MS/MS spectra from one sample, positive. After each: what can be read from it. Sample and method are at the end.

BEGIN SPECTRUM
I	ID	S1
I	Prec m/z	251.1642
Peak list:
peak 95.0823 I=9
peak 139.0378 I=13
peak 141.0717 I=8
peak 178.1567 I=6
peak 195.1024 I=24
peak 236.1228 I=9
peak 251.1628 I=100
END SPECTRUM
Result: Ion formula C15H23O3+; adduct and structure open. Observed at 4.1 min.

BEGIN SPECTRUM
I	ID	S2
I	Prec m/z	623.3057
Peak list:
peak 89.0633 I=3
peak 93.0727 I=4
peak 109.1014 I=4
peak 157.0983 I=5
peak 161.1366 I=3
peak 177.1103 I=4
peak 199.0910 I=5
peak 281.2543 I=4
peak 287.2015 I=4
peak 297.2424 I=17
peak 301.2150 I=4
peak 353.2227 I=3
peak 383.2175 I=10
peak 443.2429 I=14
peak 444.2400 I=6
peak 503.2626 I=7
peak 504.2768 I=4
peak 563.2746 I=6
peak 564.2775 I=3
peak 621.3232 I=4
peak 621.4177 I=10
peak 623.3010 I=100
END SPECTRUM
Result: Losses from the precursor: C6H12O6 to 443.2429. Fragments with one fitting formula: 109.1014 C8H13+. Observed at 4.5 min.

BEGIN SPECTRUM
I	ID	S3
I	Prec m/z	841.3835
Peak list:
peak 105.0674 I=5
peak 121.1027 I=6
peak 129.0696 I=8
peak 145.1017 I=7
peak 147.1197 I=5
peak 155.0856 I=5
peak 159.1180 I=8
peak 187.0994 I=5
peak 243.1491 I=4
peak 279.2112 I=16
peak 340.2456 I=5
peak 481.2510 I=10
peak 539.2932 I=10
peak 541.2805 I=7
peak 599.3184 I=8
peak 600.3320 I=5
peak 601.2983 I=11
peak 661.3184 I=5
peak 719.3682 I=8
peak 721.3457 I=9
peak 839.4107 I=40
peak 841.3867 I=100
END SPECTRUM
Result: Losses from the precursor: C6H12O6 to 661.3184. Fragments with one fitting formula: 159.1180 C12H15+, 155.0856 C12H11+, 145.1017 C11H13+, 129.0696 C10H9+. Observed at 4.6 min.

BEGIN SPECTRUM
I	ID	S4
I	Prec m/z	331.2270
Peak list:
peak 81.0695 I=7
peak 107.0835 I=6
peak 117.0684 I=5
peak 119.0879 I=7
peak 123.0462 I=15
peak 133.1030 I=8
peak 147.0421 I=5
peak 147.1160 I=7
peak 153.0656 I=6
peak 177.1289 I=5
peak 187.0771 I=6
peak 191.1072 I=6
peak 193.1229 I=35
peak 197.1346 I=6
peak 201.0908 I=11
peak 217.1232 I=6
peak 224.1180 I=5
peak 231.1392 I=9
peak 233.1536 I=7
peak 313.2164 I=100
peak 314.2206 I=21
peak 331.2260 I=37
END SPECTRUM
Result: Best ion formula, uncertain: C21H31O3+. Another ion of the same compound would help confirm this. Observed at 4.7 min.
Peak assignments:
- 81.0695 C6H9+
- 191.1072 C12H15O2+ loss of C9H16O
- 193.1229 C12H17O2+ loss of C9H14O
- 201.0908 C13H13O2+ loss of C8H18O
- 217.1232 C14H17O2+ loss of C7H14O
- 231.1392 C15H19O2+ loss of C6H12O
- 233.1536 C15H21O2+ loss of C6H10O
- 313.2164 C21H29O2+ loss of H2O
- 331.2260 C21H31O3+ precursor

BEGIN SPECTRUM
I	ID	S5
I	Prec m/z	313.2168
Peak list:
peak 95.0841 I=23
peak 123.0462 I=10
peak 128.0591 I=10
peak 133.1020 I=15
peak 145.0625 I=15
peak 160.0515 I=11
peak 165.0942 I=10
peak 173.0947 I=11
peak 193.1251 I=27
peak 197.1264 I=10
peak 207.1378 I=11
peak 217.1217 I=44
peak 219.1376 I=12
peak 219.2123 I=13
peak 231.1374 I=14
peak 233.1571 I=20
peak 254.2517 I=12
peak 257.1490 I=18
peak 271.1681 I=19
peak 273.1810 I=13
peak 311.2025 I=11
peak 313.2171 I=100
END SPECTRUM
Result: Ion formula C21H29O2+; adduct and structure open. Observed at 4.7 min.

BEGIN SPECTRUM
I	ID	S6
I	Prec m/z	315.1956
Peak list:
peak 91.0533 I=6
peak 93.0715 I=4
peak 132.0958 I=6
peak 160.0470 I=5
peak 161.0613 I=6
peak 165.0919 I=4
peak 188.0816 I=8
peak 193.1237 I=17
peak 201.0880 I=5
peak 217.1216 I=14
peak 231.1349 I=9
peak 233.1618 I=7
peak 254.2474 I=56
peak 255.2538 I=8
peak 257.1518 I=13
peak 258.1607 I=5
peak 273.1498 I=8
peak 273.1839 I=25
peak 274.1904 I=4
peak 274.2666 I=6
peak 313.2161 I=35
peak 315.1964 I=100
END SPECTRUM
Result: Ion formula C20H27O3+; adduct and structure open. Observed at 4.8 min.

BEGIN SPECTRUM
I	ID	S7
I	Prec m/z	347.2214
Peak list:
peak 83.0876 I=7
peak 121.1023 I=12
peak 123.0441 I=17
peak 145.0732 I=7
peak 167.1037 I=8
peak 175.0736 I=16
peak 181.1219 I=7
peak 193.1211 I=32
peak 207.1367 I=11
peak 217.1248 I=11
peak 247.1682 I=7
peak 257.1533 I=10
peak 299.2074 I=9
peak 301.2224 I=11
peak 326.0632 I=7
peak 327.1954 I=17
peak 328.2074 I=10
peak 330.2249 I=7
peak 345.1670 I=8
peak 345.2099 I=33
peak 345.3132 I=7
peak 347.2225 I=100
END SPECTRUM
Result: Ion formula C21H31O4+; adduct and structure open. A better scan would help confirm this. Observed at 4.8 min.

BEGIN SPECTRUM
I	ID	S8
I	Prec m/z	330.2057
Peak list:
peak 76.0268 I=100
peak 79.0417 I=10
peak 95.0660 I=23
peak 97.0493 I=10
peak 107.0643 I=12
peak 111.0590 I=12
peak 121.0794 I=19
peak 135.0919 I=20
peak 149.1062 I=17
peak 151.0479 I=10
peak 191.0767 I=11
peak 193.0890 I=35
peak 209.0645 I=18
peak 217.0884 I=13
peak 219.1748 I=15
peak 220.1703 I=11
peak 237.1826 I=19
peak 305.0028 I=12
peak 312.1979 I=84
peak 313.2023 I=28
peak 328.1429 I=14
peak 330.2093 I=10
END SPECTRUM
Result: Best ion formula, uncertain: C20H28NO3+. Much of the strong signal is not assigned to this ion. Observed at 4.8 min.

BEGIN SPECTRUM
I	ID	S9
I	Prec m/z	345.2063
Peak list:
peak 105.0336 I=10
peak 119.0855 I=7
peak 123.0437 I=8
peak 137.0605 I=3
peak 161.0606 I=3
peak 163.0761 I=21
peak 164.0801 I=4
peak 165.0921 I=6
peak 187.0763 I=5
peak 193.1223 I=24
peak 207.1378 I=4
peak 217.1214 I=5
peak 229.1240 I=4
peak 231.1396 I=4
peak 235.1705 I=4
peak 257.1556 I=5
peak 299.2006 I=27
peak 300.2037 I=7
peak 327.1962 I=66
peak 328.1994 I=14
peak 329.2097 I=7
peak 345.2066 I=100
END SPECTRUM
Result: Tentatively 11-Nor-9-carboxy-.DELTA.9-THC, CCCCCc1cc(O)c2c(c1)OC(C)(C)C1CCC(C(=O)O)=CC21 (C21H28O4, [M+H]+). Observed at 4.8 min.
Candidates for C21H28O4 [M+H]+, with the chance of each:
- 61% 11-Nor-9-carboxy-.DELTA.9-THC, CCCCCc1cc(O)c2c(c1)OC(C)(C)C1CCC(C(=O)O)=CC21
- 14% C=C(C)C1CCC(C(=O)O)=CC1c1c(O)cc(CCCCC)cc1O
- 25% something else
Peak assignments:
- 105.0336 C7H5O+
- 119.0855 C9H11+
- 123.0437 C7H7O2+
- 137.0605 C8H9O2+
- 161.0606 C10H9O2+ loss of C11H20O2
- 163.0761 C10H11O2+ loss of C11H18O2
- 165.0921 C10H13O2+ loss of C11H16O2
- 187.0763 C12H11O2+ loss of C9H18O2
- 193.1223 C12H17O2+ loss of C9H12O2
- 207.1378 C13H19O2+ loss of C8H10O2
- 217.1214 C14H17O2+ loss of C7H12O2
- 229.1240 C15H17O2+ loss of C6H12O2
- 231.1396 C15H19O2+ loss of C6H10O2
- 235.1705 C15H23O2+ loss of C6H6O2
- 257.1556 C17H21O2+ loss of C4H8O2
- 299.2006 C20H27O2+ loss of CH2O2
- 327.1962 C21H27O3+ loss of H2O
- 345.2066 C21H29O4+ precursor

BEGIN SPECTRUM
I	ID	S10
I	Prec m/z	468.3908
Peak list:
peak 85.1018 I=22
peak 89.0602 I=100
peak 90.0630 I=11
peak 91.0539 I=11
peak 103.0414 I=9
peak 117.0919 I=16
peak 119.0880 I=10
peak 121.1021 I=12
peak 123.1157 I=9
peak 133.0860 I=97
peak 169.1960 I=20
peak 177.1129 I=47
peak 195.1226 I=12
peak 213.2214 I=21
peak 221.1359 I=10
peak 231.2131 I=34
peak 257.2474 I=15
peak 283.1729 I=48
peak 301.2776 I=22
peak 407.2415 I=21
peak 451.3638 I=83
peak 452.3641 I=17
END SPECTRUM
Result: [M+NH4]+ of C24H50O7; a weak lead is Hexaethylene glycol monododecyl ether, CCCCCCCCCCCCOCCOCCOCCOCCOCCOCCO or something close to it. Observed at 5.3 min.
Candidates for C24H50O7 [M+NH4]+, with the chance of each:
- 66% Hexaethylene glycol monododecyl ether, CCCCCCCCCCCCOCCOCCOCCOCCOCCOCCO
- 34% something else
Peak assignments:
- 85.1018 C6H13+
- 91.0539 C7H7+
- 117.0919 C6H13O2+
- 121.1021 C9H13+
- 169.1960 C12H25+
- 195.1226 C8H19O5+
- 213.2214 C14H29O+
- 257.2474 C16H33O2+
- 451.3638 C24H51O7+ loss of NH3

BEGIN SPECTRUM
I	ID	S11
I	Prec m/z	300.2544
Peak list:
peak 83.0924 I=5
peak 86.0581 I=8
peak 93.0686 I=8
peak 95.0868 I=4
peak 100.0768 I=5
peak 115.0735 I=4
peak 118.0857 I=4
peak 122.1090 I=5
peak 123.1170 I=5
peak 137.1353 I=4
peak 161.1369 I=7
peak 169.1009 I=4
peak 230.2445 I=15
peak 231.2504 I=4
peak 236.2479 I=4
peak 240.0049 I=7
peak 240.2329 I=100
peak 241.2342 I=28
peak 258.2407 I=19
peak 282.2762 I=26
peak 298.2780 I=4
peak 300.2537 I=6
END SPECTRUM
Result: Losses from the precursor: C2H4O2 to 240.2329. Fragments with one fitting formula: 100.0768 C5H10NO+. Formula candidates: C17H34NO3+ (30% of fragment height). Observed at 5.4 min.

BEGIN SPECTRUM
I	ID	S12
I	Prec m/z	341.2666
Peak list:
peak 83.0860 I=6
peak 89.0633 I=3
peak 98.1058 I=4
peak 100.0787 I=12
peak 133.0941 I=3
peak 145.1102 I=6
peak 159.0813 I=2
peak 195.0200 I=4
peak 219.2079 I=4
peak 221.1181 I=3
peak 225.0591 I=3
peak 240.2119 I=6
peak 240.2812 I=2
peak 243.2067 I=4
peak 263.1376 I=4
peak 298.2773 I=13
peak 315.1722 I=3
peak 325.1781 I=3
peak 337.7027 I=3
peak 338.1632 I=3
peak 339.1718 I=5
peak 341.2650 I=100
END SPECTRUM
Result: Ion formula C18H38NaO4+; adduct and structure open. Another ion of the same compound would help confirm this. Observed at 5.4 min.

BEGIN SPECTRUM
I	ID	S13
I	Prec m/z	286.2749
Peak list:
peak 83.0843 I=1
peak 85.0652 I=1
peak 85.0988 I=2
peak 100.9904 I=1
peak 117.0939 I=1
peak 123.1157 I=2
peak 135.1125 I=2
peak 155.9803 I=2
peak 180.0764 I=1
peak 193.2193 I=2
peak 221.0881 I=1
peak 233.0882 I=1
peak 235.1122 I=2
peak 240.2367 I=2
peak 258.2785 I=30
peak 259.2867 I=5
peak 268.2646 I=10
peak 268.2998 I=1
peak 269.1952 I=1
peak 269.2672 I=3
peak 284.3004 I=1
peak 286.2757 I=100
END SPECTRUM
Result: Ion C17H36NO2+, likely [M+H]+ of C17H35NO2; structure open. Observed at 5.4 min.
Candidates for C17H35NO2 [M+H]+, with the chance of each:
- 5% 3-dehydro-15-methylhexadecasphinganine, CC(C)CCCCCCCCCCCC(=O)C(N)CO
- 95% something else
Peak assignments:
- 85.0652 C5H9O+
- 258.2785 C16H36NO+ loss of CO
- 268.2646 C17H34NO+ loss of H2O
- 286.2757 C17H36NO2+ precursor

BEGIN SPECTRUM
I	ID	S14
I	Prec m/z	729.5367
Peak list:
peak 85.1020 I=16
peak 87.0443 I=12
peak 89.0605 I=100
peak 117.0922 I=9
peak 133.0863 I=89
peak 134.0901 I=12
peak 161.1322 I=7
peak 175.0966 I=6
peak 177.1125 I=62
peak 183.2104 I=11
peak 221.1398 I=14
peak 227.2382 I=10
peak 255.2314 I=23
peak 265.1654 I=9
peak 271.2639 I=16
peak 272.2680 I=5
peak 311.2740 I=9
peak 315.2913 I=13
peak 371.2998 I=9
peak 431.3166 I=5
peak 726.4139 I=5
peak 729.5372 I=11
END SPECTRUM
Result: Ion C37H77O13+, likely [M+H]+ of C37H76O13; structure open. Class: Organooxygen compounds. Observed at 5.5 min.
Candidates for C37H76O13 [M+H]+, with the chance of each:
- 36% CCCCCCCCCCCCCOCCOCCOCCOCCOCCOCCOCCOCCOCCOCCOCCOCCO
- 6% CC(C)CCCCCCCCCCOCCOCCOCCOCCOCCOCCOCCOCCOCCOCCOCCOCCO
- 5% CCCCCCC(CCCCC)COCCOCCOCCOCCOCCOCCOCCOCCOCCOCCOCCOCCO
- 4% CCCCCCCC(CCCCC)OCCOCCOCCOCCOCCOCCOCCOCCOCCOCCOCCOCCO
- 49% something else
Peak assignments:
- 85.1020 C6H13+
- 87.0443 C4H7O2+
- 89.0605 C4H9O2+
- 117.0922 C6H13O2+
- 133.0863 C6H13O3+
- 161.1322 C12H17+
- 175.0966 C8H15O4+
- 177.1125 C8H17O4+
- 183.2104 C13H27+
- 221.1398 C10H21O5+
- 227.2382 C15H31O+
- 255.2314 C16H31O2+
- 265.1654 C12H25O6+
- 271.2639 C17H35O2+
- 311.2740 C23H35+
- 315.2913 C19H39O3+
- 729.5372 C37H77O13+ precursor

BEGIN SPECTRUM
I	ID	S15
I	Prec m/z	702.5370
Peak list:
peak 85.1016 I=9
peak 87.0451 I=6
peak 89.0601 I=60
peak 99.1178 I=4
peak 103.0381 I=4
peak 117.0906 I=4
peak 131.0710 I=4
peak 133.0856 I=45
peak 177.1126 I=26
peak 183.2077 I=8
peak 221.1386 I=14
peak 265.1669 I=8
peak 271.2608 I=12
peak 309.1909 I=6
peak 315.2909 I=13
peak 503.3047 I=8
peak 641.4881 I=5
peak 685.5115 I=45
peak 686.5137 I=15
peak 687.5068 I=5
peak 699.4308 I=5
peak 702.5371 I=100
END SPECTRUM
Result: [M+NH4]+ of C35H72O12; a weak lead is CCCCCCCCCCCCCOCCOCCOCCOCCOCCOCCOCCOCCOCCOCCOCCO or something close to it. Observed at 5.5 min.
Candidates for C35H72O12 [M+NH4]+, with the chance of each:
- 41% CCCCCCCCCCCCCOCCOCCOCCOCCOCCOCCOCCOCCOCCOCCOCCO
- 7% CC(C)CCCCCCCCCCOCCOCCOCCOCCOCCOCCOCCOCCOCCOCCOCCO
- 52% something else
Peak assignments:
- 85.1016 C6H13+
- 87.0451 C4H7O2+
- 89.0601 C4H9O2+
- 99.1178 C7H15+
- 103.0381 C4H7O3+
- 117.0906 C6H13O2+
- 131.0710 C6H11O3+
- 133.0856 C6H13O3+
- 177.1126 C8H17O4+
- 221.1386 C10H21O5+
- 265.1669 C15H23NO3+•
- 309.1909 C14H29O7+
- 315.2909 C19H39O3+
- 503.3047 C22H47O12+ loss of C13H29N
- 641.4881 C33H69O11+ loss of C2H7NO
- 685.5115 C35H73O12+ loss of NH3
- 702.5371 C35H76NO12+ precursor

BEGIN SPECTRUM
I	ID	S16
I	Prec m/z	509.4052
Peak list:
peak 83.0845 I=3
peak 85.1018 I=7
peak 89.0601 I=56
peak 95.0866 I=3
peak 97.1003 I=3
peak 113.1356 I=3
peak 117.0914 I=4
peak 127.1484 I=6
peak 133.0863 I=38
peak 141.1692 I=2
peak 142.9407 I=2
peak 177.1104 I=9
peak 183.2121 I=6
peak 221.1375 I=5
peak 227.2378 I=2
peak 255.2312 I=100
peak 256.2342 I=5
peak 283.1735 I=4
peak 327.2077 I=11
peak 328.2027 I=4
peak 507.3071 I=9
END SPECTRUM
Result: Ion C27H57O8+, likely [M+H]+ of C27H56O8; structure open. Class: Organooxygen compounds. Observed at 5.6 min.
Candidates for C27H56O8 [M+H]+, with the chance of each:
- 11% CCCCCCCCCCCCCOCCOCCOCCOCCOCCOCCOCCO
- 5% CC(C)CCCCCCCCCCOCCOCCOCCOCCOCCOCCOCCO
- 84% something else
Peak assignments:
- 85.1018 C6H13+
- 127.1484 C9H19+
- 183.2121 C13H27+
- 255.2312 C16H31O2+

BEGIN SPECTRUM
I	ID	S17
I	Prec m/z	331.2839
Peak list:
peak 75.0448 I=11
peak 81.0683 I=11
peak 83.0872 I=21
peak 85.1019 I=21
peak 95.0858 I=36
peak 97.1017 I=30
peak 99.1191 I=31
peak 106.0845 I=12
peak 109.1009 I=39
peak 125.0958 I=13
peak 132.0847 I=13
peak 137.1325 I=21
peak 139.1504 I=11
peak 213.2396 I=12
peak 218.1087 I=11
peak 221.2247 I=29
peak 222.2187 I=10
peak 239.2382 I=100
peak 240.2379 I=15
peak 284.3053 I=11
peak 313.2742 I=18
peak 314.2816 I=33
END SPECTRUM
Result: A weak lead: MG 16:0, C19H38O4, [M+H]+. Observed at 6.1 min.
Peak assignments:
- 75.0448 C3H7O2+
- 85.1019 C6H13+
- 95.0858 C7H11+
- 97.1017 C7H13+
- 109.1009 C8H13+
- 125.0958 C8H13O+
- 137.1325 C10H17+ loss of C9H22O4
- 239.2382 C16H31O+ loss of C3H8O3
- 313.2742 C19H37O3+ loss of H2O

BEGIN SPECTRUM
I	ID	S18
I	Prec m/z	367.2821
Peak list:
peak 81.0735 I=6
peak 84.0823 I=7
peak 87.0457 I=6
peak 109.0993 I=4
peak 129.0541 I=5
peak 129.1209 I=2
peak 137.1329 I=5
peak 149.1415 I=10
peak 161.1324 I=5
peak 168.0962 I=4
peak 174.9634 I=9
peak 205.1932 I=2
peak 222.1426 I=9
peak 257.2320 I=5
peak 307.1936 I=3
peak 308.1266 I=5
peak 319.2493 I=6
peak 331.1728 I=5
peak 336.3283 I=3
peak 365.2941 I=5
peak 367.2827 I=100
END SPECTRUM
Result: Fragments with one fitting formula: 161.1324 C12H17+, 137.1329 C10H17+. Observed at 6.6 min.

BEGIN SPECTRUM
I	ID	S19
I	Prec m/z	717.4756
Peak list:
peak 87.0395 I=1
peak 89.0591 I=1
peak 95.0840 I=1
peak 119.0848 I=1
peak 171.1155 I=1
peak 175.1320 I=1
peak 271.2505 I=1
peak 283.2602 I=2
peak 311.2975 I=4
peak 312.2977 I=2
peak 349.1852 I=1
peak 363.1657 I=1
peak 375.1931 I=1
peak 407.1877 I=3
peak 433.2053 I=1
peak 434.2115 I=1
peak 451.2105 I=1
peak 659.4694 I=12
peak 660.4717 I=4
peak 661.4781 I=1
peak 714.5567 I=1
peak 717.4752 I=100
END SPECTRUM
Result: Likely CCCCCCCCCCCCCCCCCC(=O)OCCOCCOCCOCCOCCOCCOCCOCCOCC(=O)O or a close isomer (C36H70O12, [M+Na]+). Observed at 6.9 min.
Candidates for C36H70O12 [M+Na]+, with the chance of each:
- 71% CCCCCCCCCCCCCCCCCC(=O)OCCOCCOCCOCCOCCOCCOCCOCCOCC(=O)O
- 29% something else
Peak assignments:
- 89.0591 C4H9O2+
- 119.0848 C9H11+
- 363.1657 C16H27O9+
- 407.1877 C16H32NaO10+
- 433.2053 C18H34NaO10+
- 659.4694 C34H68NaO10+ loss of C2H2O2
- 717.4752 C36H70NaO12+ precursor

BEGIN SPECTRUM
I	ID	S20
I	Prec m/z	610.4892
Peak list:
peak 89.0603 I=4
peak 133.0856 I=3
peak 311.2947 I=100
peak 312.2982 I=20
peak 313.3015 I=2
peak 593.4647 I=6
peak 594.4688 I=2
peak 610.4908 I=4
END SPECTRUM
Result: [M+NH4]+ of C32H64O9; a weak lead is CCCCCCCCCCCCCCCCCC(=O)OCCOCCOCCOCCOCCOCCOCCO or something close to it. Class: Fatty Acyls. Observed at 7.0 min.
Candidates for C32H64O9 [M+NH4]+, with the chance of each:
- 58% CCCCCCCCCCCCCCCCCC(=O)OCCOCCOCCOCCOCCOCCOCCO
- 42% something else
Peak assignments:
- 311.2947 C20H39O2+
- 593.4647 C32H65O9+ loss of NH3
- 610.4908 C32H68NO9+ precursor

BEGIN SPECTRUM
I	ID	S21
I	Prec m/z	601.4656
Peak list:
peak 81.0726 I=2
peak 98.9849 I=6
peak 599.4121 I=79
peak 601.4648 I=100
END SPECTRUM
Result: Best ion formula, uncertain: C32H66NaO8+. Another ion of the same compound would help confirm this. Observed at 7.4 min.

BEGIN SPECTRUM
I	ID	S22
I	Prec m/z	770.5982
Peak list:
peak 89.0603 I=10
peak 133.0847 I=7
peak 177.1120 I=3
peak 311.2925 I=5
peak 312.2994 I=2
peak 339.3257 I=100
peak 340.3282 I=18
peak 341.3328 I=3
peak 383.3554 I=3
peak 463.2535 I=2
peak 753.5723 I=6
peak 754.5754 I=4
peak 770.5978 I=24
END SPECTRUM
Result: Ion C40H84NO12+, likely [M+NH4]+ of C40H80O12; structure open. Observed at 7.5 min.
Candidates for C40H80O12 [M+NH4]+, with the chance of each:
- 14% CCCCCCCCCCCCCCCCCCCC(=O)OCCOCCOCCOCCOCCOCCOCCOCCOCCOCCO (in silico)
- 3% CCCCCCCCC=CCCCCCCCCOCCOCCOCCOCCOCCOCCOCCOCCOCCOCCOCCO (in silico)
- 83% something else
Peak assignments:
- 89.0603 C4H9O2+
- 339.3257 C22H43O2+
- 753.5723 C40H81O12+ loss of NH3
- 770.5978 C40H84NO12+ precursor

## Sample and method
Source: Homo sapiens
Acquired on: maXis
Material: feces (swab extract)
Extract: 90% ethanol
Method: RP C18 LC-MS/MS positive, maXis qTOF
Study: AMG 500 antibiotics 09222016
